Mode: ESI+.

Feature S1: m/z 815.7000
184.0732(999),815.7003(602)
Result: C47H96N2O6P+; most likely C47H95N2O6P as [M+H]+. No structure assigned. Estimated probability 0.89. Retention time: 9.0 min. Energy setting: 21.

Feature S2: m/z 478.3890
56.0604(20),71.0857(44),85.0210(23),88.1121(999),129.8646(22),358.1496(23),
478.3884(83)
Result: Main product ions: 88.1121 C5H14N+, 71.0857 C5H11+. Tentative composition C29H52NO4+. Estimated probability 0.88. Retention time: 8.9 min. Energy setting: 21.

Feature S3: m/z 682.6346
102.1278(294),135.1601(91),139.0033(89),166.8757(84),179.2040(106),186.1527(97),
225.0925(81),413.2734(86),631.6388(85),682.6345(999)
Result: Tentative composition C42H84NO5+. A better scan would help confirm this. Retention time: 9.0 min. Energy setting: 21.

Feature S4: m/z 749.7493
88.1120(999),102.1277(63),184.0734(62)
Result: Candidate ion formulas, none certain: C48H97N2O3+ (score 0.63, explains 64%). If right, neutral C48H96N2O3, [M+H]+. Retention time: 9.0 min. Energy setting: 21.

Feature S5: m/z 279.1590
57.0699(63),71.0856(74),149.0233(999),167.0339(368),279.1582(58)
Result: Fragment formulas: 167.0339 C8H7O4+, 149.0233 C8H5O3+, 71.0856 C5H11+, 57.0699 C4H9+. Tentatively MEHP, CCCCC(CC)COC(=O)c1ccccc1C(=O)O (C16H22O4, [M+H]+). Estimated probability 0.67. Retention time: 8.9 min. Energy setting: 21.
Structure candidates for C16H22O4 [M+H]+, most likely first: MEHP, CCCCC(CC)COC(=O)c1ccccc1C(=O)O: 0.67 | Octyl hydrogen phthalate, CCCCCCCCOC(=O)c1ccccc1C(=O)O: 0.04 | something else: 0.29

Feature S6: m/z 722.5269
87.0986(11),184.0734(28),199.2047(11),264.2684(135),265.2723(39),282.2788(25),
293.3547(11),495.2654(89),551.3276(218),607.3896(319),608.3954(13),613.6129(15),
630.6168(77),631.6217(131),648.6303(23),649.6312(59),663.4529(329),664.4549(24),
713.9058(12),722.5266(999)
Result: Mass differences fit C3H9N to 663.4529. Candidate ion formulas, none certain: C45H73NO4P+ (score 0.26, explains 56%). The spectrum may be mixed. Retention time: 8.9 min. Energy setting: 21.

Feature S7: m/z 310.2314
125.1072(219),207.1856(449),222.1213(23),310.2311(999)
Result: Tentatively N,N'-dicyclohexylthiomorpholine-4-carboximidamide, C1CCC(N=C(NC2CCCCC2)N2CCSCC2)CC1 (C17H31N3S, [M+H]+). A better scan would help confirm this. Estimated probability 0.52. Retention time: 9.0 min. Energy setting: 21.
Structure candidates for C17H31N3S [M+H]+, most likely first: N,N'-dicyclohexylthiomorpholine-4-carboximidamide, C1CCC(N=C(NC2CCCCC2)N2CCSCC2)CC1: 0.52 | something else: 0.48

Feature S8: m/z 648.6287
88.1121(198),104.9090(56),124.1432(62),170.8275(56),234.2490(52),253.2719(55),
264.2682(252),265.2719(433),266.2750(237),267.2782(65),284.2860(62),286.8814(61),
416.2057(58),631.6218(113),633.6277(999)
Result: The ion is C42H82NO3+. Some main peaks are unassigned, so the spectrum may be mixed. Retention time: 8.9 min. Energy setting: 21.

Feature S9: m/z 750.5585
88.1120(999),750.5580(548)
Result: Candidate ion formulas, none certain: C47H77NO4P+ (score 0.28, explains 100%). Retention time: 9.0 min. Energy setting: 21.

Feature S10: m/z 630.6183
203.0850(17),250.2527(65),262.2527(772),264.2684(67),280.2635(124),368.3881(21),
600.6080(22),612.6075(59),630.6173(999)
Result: A weak lead: Cer 42:2;O2, C42H81NO3, [M+H-H2O]+. Estimated probability 0.65. Retention time: 9.0 min. Energy setting: 21.

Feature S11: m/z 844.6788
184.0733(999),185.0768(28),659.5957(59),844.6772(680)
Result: C48H95NO8P+; most likely C48H94NO8P as [M+H]+. No structure assigned. Likely class: Glycerophospholipids. Estimated probability 0.88. Retention time: 9.0 min. Energy setting: 21.

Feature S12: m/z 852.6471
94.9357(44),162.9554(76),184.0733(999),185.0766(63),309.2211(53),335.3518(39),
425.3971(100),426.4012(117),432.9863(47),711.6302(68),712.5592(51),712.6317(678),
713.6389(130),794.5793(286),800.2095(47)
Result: Main product ions: 711.6302 C47H83O4+, 184.0733 C5H15NO4P+. The ion is C49H91NO8P+. Retention time: 9.0 min. Energy setting: 21.

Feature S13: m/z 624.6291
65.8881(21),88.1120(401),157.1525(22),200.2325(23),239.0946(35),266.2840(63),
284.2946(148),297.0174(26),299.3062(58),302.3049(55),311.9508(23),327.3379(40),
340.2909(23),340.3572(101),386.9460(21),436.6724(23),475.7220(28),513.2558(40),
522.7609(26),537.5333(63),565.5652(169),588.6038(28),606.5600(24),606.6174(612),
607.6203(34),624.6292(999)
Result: Mass differences fit H2O to 606.6174. A weak lead: Cer 40:0;O2, C40H81NO3, [M+H]+. A better scan would help confirm this. Estimated probability 0.70. The spectrum may be mixed. Retention time: 9.0 min. Energy setting: 21.

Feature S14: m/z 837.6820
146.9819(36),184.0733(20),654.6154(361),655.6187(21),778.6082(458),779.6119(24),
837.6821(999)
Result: Mass differences fit C3H9N to 778.6082. Probably SM 42:1;O2, C47H95N2O6P, as [M+Na]+. Estimated probability 0.79. Retention time: 9.0 min. Energy setting: 21.

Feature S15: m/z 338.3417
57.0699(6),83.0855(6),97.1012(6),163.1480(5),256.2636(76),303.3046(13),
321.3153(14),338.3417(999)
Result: Mass differences fit NH3 to 321.3153, H2O + NH3 to 303.3046. C22H44NO+; most likely C22H43NO as [M+H]+. No structure assigned. Estimated probability 0.75. Retention time: 9.0 min. Energy setting: 21.
Structure candidates for C22H43NO [M+H]+, most likely first: N-cyclohexylhexadecanamide, CCCCCCCCCCCCCCCC(=O)NC1CCCCC1: 0.11 | something else: 0.89

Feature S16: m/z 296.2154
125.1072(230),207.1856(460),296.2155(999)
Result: Candidate ion formulas, none certain: C16H30N3S+ (score 0.79, explains 77%). Retention time: 8.9 min. Energy setting: 21.

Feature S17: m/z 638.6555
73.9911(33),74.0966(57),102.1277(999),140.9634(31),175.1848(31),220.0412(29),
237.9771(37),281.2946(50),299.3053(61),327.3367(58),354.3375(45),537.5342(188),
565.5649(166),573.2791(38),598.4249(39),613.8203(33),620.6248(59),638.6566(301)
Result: Candidate ion formulas, none certain: C40H84N3O2+ (score 0.61, explains 64%). Retention time: 8.9 min. Energy setting: 21.

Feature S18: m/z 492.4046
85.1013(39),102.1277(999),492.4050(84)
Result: Tentative composition C30H54NO4+. Estimated probability 0.62. Retention time: 9.0 min. Energy setting: 21.

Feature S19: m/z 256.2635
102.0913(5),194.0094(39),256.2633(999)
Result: The ion is C16H34NO+. May be an in-source fragment. Retention time: 9.0 min. Energy setting: 21.

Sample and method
Source: Homo sapiens; human cytomegalovirus
Acquired on: Thermo Orbitrap Exploris 240
Preparation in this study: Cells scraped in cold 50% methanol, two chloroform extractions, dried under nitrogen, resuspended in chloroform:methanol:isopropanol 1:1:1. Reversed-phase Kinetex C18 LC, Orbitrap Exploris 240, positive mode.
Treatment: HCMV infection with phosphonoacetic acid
Material: cultured primary fibroblast cells
Strain: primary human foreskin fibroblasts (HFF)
Method: positive mode, reversed phase C18
Dose: 100 ug/mL
Time: 72 hours post infection
Project: Measuring PC lipids in HCMV infected fibroblasts treated with phosphonoacetic acid (PAA).
